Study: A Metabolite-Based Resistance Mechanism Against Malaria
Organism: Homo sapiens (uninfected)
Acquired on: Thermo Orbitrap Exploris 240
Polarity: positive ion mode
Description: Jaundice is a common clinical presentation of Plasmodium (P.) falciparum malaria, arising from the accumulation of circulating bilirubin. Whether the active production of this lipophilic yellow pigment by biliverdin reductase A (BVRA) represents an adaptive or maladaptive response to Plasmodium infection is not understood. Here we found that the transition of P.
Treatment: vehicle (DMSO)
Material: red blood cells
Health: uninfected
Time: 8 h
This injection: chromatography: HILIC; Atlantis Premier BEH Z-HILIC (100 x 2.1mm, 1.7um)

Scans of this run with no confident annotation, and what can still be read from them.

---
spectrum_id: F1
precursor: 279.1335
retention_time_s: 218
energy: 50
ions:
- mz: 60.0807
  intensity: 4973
  assignment: "C3H10N+"
- mz: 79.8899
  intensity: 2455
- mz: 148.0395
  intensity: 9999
  assignment: "C8H6NO2+ (loss of C6H13NO2)"
- mz: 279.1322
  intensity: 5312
  assignment: "C14H19N2O4+ (precursor)"
Call: Ion formula probably C14H19N2O4+. This scan alone may not settle the call. Confidence 0.81.

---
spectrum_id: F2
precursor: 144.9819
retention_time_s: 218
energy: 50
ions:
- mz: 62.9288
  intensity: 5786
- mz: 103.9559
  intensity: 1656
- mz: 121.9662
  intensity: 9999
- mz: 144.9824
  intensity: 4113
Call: Reads as inorganic or metal-containing ion. This scan alone may not settle the call. Confidence 0.78.

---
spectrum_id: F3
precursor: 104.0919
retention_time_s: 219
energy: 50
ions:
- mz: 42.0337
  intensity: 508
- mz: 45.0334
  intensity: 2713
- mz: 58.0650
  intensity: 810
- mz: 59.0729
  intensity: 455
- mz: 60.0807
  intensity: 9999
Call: Formula: undetermined. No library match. The spectrum may be mixed.

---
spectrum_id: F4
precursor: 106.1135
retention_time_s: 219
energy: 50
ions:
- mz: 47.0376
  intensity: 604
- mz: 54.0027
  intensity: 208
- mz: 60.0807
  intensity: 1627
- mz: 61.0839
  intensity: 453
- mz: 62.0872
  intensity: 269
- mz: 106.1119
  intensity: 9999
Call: [M]+ of C5H14NO, probably Choline, C[N+](C)(C)CCO. Likely class: Organonitrogen compounds. What was isolated is the M+2 isotope of that ion. Confidence 0.88.

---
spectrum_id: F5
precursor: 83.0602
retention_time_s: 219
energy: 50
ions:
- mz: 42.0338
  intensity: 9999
  assignment: "C2H4N+ (loss of C2H3N)"
- mz: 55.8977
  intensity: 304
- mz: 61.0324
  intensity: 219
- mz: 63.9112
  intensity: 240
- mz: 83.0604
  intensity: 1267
  assignment: "C4H7N2+ (precursor)"
Call: Ion formula C4H7N2+; adduct and structure open. This scan alone may not settle the call. Confidence 0.98.

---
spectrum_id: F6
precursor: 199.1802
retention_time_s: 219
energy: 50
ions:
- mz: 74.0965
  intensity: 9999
  assignment: "C4H12N+ (loss of C7H11NO)"
- mz: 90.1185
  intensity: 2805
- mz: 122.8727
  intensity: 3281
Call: Ion C11H23N2O+, likely [M+H]+ of C11H22N2O; structure open. Confidence 0.80.
Structure candidates for C11H22N2O [M+H]+, most likely first: 1-butyl-3-cyclohexylurea, CCCCNC(=O)NC1CCCCC1, p=0.15; none of these, p=0.85

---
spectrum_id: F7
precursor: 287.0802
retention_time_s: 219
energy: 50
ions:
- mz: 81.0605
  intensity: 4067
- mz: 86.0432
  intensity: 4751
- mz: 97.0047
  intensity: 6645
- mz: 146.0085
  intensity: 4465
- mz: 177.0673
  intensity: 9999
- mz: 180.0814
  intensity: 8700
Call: Ion formula probably C9H21O6P2+. This scan alone may not settle the call.

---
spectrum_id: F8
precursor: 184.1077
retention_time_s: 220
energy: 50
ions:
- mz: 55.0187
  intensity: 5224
  assignment: "C3H3O+ (loss of C5H11N3O)"
- mz: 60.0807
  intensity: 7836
  assignment: "C3H10N+ (loss of C5H4N2O2)"
- mz: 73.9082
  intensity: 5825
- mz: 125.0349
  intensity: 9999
  assignment: "C5H5N2O2+ (loss of C3H9N)"
- mz: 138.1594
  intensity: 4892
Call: Ion C8H14N3O2+, likely [M+H]+ of C8H13N3O2; structure open. Confidence 0.85.
Structure candidates for C8H13N3O2 [M+H]+, most likely first: 5-[(propan-2-ylamino)methyl]-1H-pyrimidine-2,4-dione, CC(C)NCc1c[nH]c(=O)[nH]c1=O, p=0.13; none of these, p=0.87

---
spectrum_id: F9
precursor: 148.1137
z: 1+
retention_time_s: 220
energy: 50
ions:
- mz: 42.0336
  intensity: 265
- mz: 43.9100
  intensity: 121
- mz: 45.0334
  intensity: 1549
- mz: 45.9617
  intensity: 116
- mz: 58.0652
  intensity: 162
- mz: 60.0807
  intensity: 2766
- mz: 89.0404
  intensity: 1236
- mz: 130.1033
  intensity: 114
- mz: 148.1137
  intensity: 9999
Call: Neutral losses: C3H9N to 89.0404. Formula: undetermined. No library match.

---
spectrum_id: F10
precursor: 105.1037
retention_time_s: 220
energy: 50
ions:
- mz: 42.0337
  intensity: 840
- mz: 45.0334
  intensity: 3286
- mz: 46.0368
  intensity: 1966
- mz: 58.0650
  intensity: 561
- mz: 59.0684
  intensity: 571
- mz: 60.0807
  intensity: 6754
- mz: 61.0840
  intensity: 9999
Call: Formula: undetermined. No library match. The spectrum may be mixed.

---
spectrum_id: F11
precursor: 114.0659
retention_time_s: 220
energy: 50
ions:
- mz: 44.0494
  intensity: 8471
  assignment: "C2H6N+ (loss of C2H2N2O)"
- mz: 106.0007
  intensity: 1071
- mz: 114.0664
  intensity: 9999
  assignment: "C4H8N3O+ (precursor)"
Call: Ion C4H8N3O+, likely [M+H]+ of C4H7N3O; structure open. This scan alone may not settle the call. Confidence 0.78.
Structure candidates for C4H7N3O [M+H]+, most likely first: Creatinine, CN1CC(=O)NC1=N, p=0.33; none of these, p=0.67

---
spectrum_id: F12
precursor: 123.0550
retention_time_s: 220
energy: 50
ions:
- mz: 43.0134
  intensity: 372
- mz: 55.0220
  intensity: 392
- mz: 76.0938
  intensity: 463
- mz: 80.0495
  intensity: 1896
  assignment: "C5H6N+ (loss of HNCO)"
- mz: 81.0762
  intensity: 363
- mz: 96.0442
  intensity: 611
  assignment: "C5H6NO+ (loss of HCN)"
- mz: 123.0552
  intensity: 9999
  assignment: "C6H7N2O+ (precursor)"
Call: Tentatively Nicotinamide, NC(=O)c1cccnc1 (C6H6N2O, [M+H]+). Confidence 0.61.
Structure candidates for C6H6N2O [M+H]+, most likely first: Nicotinamide, NC(=O)c1cccnc1, p=0.61; Isonicotinamide, NC(=O)c1ccncc1, p=0.28; 4H-pyrrolo[1,2-e][1,2,5]oxadiazine, C1=NOc2cccn2C1, p=0.03; none of these, p=0.08

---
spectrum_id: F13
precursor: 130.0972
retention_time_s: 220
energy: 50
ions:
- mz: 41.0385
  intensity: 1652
  assignment: "C3H5+ (loss of C2H7N3O)"
- mz: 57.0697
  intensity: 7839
  assignment: "C4H9+ (loss of CH3N3O)"
- mz: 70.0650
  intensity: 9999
  assignment: "C4H8N+ (loss of CH4N2O)"
- mz: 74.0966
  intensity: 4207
  assignment: "C4H12N+ (loss of CN2O)"
- mz: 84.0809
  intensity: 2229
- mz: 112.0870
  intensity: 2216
  assignment: "C5H10N3+ (loss of H2O)"
- mz: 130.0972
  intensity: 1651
  assignment: "C5H12N3O+ (precursor)"
Call: Ion C5H12N3O+, likely [M+H]+ of C5H11N3O; structure open. Confidence 0.77. The spectrum may be mixed.

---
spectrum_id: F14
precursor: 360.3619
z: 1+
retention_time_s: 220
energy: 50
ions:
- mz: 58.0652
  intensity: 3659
  assignment: "C3H8N+"
- mz: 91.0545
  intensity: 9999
  assignment: "C7H7+"
- mz: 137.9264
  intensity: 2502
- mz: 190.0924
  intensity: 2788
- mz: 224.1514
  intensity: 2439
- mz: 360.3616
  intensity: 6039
  assignment: "C25H46N+ (precursor)"
Call: Tentatively Cetalkonium, CCCCCCCCCCCCCCCC[N+](C)(C)Cc1ccccc1 or a related isomer (C25H46N, [M]+). Confidence 0.63.
Structure candidates for C25H46N [M]+, most likely first: Cetalkonium, CCCCCCCCCCCCCCCC[N+](C)(C)Cc1ccccc1, p=0.63; benzyl-(2-ethyltetradecyl)-dimethylazanium, CCCCCCCCCCCCC(CC)C[N+](C)(C)Cc1ccccc1, p=0.03; none of these, p=0.34

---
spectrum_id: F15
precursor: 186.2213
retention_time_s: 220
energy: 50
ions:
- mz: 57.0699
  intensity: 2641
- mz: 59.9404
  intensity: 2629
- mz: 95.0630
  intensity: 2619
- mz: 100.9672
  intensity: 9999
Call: Ion formula probably C12H28N+. Some main peaks are unassigned, so the spectrum may be mixed. The spectrum may be mixed.

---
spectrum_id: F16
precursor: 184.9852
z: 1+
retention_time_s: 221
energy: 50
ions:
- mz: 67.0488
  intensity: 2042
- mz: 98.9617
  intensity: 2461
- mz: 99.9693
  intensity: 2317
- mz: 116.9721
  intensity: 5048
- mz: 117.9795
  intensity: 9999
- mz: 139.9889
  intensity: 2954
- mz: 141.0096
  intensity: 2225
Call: Reads as inorganic or metal-containing ion. Confidence 0.80.

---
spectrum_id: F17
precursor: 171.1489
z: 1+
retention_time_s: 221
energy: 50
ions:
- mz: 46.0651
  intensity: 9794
  assignment: "C2H8N+ (loss of C7H11NO)"
- mz: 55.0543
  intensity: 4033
  assignment: "C4H7+ (loss of C5H12N2O)"
- mz: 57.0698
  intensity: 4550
  assignment: "C4H9+ (loss of C5H10N2O)"
- mz: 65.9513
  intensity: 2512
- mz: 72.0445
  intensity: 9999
  assignment: "C3H6NO+ (loss of C6H13N)"
- mz: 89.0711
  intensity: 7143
  assignment: "C3H9N2O+ (loss of C6H10)"
- mz: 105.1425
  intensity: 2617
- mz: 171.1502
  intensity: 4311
  assignment: "C9H19N2O+ (precursor)"
Call: [M+H]+ of C9H18N2O, probably 3-Cyclohexyl-1,1-dimethylurea, CN(C)C(=O)NC1CCCCC1. Confidence 0.89.
Structure candidates for C9H18N2O [M+H]+, most likely first: 3-Cyclohexyl-1,1-dimethylurea, CN(C)C(=O)NC1CCCCC1, p=0.89; none of these, p=0.11

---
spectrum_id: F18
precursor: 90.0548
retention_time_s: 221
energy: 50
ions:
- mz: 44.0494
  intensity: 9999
  assignment: "C2H6N+ (loss of CH2O2)"
- mz: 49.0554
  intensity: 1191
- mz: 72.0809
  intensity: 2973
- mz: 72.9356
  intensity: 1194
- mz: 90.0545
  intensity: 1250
  assignment: "C3H8NO2+ (precursor)"
Call: Ion C3H8NO2+, likely [M+H]+ of C3H7NO2; structure open. Confidence 0.84.
Structure candidates for C3H7NO2 [M+H]+, most likely first: beta-Alanine, NCCC(=O)O, p=0.34; Sarcosine, CNCC(=O)O, p=0.03; none of these, p=0.63

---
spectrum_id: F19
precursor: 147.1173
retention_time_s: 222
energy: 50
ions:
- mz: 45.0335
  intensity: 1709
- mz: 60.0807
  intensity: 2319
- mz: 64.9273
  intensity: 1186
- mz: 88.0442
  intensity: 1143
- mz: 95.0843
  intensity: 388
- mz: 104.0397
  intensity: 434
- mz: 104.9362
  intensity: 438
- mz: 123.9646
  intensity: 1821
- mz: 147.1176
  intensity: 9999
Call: Neutral losses: C3H9N to 88.0442. Formula: undetermined. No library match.

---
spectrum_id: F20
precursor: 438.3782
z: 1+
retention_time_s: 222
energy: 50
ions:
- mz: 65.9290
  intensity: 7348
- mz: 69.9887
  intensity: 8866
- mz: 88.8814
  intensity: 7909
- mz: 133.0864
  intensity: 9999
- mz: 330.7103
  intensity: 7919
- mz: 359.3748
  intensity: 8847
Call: Ion formula probably C23H52NO6+. This scan alone may not settle the call. Some main peaks are unassigned, so the spectrum may be mixed.

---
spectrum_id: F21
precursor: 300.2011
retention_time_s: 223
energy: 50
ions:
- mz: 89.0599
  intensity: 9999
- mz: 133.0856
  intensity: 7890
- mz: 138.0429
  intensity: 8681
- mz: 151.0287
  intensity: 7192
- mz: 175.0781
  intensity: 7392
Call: Tentatively Hexaethylene glycol, OCCOCCOCCOCCOCCOCCO or a related isomer (C12H26O7, [M+NH4]+). Some main peaks are unassigned, so the spectrum may be mixed.

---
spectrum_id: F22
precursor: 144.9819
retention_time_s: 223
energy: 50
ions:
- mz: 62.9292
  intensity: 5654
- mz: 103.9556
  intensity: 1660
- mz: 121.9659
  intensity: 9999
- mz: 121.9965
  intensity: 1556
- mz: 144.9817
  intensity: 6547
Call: Reads as inorganic or metal-containing ion. Confidence 0.65.

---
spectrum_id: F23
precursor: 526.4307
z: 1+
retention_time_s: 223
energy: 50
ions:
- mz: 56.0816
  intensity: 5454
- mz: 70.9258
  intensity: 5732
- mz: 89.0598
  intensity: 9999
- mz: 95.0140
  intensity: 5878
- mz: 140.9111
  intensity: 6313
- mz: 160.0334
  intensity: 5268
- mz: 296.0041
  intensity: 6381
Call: Ion formula probably C27H60NO8+. This scan alone may not settle the call. Some main peaks are unassigned, so the spectrum may be mixed.

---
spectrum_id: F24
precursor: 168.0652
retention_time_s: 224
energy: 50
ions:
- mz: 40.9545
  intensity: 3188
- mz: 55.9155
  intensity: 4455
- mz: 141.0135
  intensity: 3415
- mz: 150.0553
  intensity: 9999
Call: Ion C8H10NO3+, likely [M+H]+ of C8H9NO3; structure open. Some main peaks are unassigned, so the spectrum may be mixed.

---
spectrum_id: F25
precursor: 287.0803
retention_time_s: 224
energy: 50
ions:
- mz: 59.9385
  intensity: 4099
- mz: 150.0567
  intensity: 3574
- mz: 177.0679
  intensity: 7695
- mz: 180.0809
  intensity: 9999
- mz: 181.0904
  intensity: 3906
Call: Ion formula probably C9H21O6P2+. This scan alone may not settle the call.
